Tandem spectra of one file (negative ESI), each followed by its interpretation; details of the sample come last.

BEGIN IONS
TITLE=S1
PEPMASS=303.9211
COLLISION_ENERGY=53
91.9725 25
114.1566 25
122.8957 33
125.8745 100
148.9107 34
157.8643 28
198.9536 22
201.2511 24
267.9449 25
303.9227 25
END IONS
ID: Reads as inorganic or metal-containing ion. Retention 573 s.

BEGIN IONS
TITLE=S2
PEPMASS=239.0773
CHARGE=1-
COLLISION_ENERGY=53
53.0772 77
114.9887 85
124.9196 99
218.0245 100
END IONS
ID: Tentative composition C9H11N4O4-. Another ion of the same compound would help confirm this. Much of the strong signal is not assigned to this ion. Retention 612 s.

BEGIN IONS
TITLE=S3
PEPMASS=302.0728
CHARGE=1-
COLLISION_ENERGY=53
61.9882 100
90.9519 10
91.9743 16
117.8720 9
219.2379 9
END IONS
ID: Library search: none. Tentative formulas, best first: C8H16NO11- 0.20. Retention 616 s.

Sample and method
Organism: Rattus norvegicus
Mass spectrometer: Thermo Q Exactive Orbitrap
Material: serum
Time: 3 weeks treatment
Health: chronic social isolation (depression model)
Treatment: vehicle (saline)
Run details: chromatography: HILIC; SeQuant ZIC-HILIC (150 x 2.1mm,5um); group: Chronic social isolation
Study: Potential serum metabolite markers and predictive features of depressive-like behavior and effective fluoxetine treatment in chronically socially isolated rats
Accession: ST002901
